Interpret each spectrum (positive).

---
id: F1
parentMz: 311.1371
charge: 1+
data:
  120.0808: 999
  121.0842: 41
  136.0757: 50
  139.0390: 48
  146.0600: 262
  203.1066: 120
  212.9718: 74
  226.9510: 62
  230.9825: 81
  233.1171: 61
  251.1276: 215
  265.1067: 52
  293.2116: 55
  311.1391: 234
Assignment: Low-mass fragments fit 136.0757 C8H10NO+, 120.0808 C8H10N+. No confident formula. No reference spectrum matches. Retention 258 s.

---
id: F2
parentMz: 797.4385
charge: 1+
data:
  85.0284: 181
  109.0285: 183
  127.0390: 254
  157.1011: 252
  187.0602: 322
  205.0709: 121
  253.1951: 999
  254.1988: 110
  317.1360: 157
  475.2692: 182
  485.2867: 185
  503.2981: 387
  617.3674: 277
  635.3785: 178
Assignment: Low-mass fragments fit 157.1011 C12H13+, 127.0390 C6H7O3+, 109.0285 C6H5O2+, 85.0284 C4H5O2+. No confident formula. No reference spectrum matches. Retention 293 s.

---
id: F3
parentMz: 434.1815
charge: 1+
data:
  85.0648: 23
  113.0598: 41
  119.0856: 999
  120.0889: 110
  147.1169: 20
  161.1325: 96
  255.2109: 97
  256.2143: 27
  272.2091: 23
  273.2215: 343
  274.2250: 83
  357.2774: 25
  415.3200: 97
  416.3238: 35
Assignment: Low-mass fragments fit 161.1325 C12H17+, 119.0856 C9H11+. No confident formula. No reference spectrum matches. Retention 408 s.

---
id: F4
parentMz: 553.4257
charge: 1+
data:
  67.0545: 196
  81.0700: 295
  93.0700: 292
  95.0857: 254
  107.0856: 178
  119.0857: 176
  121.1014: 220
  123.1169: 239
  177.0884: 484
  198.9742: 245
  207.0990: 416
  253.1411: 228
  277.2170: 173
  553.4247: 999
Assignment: Composition C36H57O4+; not identified further. This scan alone may not settle the call. Confidence 0.96. Retention 368 s.
Peak assignments: 67.0545 = C5H7+ | 81.0700 = C6H9+ | 93.0700 = C7H9+ | 95.0857 = C7H11+ | 107.0856 = C8H11+ | 119.0857 = C9H11+ | 123.1169 = C9H15+ | 277.2170 = C18H29O2+ | 553.4247 = C36H57O4+ (precursor)

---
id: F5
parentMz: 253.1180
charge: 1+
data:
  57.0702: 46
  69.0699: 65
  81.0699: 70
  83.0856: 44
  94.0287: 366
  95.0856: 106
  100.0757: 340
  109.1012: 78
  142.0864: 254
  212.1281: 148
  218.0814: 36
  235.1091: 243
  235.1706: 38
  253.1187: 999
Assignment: Tentative composition C12H17N2O4+. This spectrum alone may not be enough to confirm it. Confidence 0.72. Retention 123 s.
Peak assignments: 57.0702 = C4H9+ (loss of C8H8N2O4) | 69.0699 = C5H9+ (loss of C7H8N2O4) | 81.0699 = C6H9+ (loss of C6H8N2O4) | 83.0856 = C6H11+ (loss of C6H6N2O4) | 94.0287 = C5H4NO+ (loss of C7H13NO3) | 95.0856 = C7H11+ (loss of C5H6N2O4) | 100.0757 = C5H10NO+ (loss of C7H7NO3) | 109.1012 = C8H13+ (loss of C4H4N2O4) | 142.0864 = C7H12NO2+ (loss of C5H5NO2) | 218.0814 = C12H12NO3+ (loss of H2O + NH3) | 253.1187 = C12H17N2O4+ (precursor)

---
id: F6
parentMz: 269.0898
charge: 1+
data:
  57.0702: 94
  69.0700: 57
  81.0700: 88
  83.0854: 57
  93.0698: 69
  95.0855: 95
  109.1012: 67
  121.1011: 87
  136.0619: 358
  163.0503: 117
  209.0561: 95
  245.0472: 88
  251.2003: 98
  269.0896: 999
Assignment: Ion C13H14N2NaO3+, likely [M+Na]+ of C13H14N2O3; structure open. Another ion of the same compound would help confirm this. Confidence 0.85. Retention 90 s.
Peak assignments: 57.0702 = C4H9+ | 69.0700 = C5H9+ | 81.0700 = C6H9+ (loss of C7H5N2NaO3) | 83.0854 = C6H11+ (loss of C7H3N2NaO3) | 93.0698 = C7H9+ (loss of C6H5N2NaO3) | 95.0855 = C7H11+ (loss of C6H3N2NaO3) | 163.0503 = C8H7N2O2+ (loss of C5H7NaO) | 269.0896 = C13H14N2NaO3+ (precursor)

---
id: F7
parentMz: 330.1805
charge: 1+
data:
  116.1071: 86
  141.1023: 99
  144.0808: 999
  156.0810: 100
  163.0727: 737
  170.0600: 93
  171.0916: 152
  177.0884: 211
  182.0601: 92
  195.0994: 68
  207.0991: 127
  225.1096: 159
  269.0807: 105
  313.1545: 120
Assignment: Precursor loses NH3 to 313.1545. Low-mass fragments fit 171.0916 C11H11N2+, 156.0810 C11H10N+, 144.0808 C10H10N+, 141.1023 C7H13N2O+, 116.1071 C6H14NO+. No confident formula. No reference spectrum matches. Retention 211 s.

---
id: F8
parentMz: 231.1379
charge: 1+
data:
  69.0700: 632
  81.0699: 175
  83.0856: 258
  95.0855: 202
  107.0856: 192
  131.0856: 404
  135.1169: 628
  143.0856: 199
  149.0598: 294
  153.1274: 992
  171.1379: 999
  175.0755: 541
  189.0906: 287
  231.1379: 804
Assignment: Composition C15H19O2+; not identified further. Confidence 0.99. Retention 308 s.
Peak assignments: 69.0700 = C5H9+ (loss of C10H10O2) | 81.0699 = C6H9+ (loss of C9H10O2) | 83.0856 = C6H11+ (loss of C9H8O2) | 95.0855 = C7H11+ (loss of C8H8O2) | 107.0856 = C8H11+ (loss of C7H8O2) | 131.0856 = C10H11+ (loss of C5H8O2) | 135.1169 = C10H15+ (loss of C5H4O2) | 143.0856 = C11H11+ (loss of C4H8O2) | 149.0598 = C9H9O2+ (loss of C6H10) | 175.0755 = C11H11O2+ (loss of C4H8) | 189.0906 = C12H13O2+ (loss of C3H6) | 231.1379 = C15H19O2+ (precursor)

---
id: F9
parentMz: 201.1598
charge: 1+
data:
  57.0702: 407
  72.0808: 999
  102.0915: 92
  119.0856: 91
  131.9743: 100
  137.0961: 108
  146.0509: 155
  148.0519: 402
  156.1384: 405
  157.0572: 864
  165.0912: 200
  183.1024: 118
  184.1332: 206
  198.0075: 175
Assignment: Ion C10H21N2O2+, likely [M+H]+ of C10H20N2O2; structure open. Confidence 0.72. Retention 146 s.
Peak assignments: 57.0702 = C4H9+ (loss of C6H12N2O2) | 72.0808 = C4H10N+ (loss of C6H11NO2) | 102.0915 = C5H12NO+ (loss of C5H9NO) | 119.0856 = C9H11+ (loss of CH10N2O2) | 137.0961 = C9H13O+ (loss of CH8N2O) | 156.1384 = C9H18NO+ (loss of CH3NO) | 184.1332 = C10H18NO2+ (loss of NH3)

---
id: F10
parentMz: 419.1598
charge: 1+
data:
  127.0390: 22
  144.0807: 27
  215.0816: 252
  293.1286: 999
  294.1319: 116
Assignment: Formula candidates: C16H27N4O7S+ (score 0.21, explains 100%). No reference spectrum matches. Retention 299 s.

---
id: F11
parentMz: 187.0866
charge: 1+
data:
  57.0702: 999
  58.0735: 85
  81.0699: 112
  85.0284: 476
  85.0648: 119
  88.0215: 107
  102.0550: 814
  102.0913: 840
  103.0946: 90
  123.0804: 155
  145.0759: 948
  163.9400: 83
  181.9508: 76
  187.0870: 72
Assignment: Composition C11H11N2O+; not identified further. Another ion of the same compound would help confirm this. Retention 105 s.

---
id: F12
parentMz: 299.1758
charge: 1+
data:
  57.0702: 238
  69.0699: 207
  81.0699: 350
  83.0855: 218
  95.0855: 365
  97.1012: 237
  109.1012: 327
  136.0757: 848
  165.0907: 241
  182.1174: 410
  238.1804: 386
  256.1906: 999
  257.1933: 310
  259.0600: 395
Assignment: Low-mass fragments fit 136.0757 C8H10NO+, 109.1012 C8H13+, 97.1012 C7H13+, 95.0855 C7H11+, 83.0855 C6H11+, 81.0699 C6H9+, 69.0699 C5H9+, 57.0702 C4H9+. No confident formula. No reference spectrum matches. Retention 304 s.

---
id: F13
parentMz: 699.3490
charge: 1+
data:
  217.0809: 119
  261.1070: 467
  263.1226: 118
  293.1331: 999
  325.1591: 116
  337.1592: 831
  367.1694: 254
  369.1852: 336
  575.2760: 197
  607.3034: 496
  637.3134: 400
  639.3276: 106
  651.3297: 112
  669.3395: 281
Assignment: Precursor loses CH2O to 669.3395, C2H4O2 to 639.3276. No confident formula. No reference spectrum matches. Retention 295 s.

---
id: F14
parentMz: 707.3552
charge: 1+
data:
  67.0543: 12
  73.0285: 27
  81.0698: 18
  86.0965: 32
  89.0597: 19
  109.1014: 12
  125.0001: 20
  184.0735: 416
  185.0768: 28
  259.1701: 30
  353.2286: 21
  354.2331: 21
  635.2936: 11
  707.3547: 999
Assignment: Low-mass fragments fit 86.0965 C5H12N+, 73.0285 C3H5O2+. No confident formula. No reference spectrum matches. Retention 460 s.

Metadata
Species: Alternaria
Instrument: Q Exactive
Sample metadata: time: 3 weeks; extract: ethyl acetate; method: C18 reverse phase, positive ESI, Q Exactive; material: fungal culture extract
Dataset: Chemical and Genetic Fungal Diversity
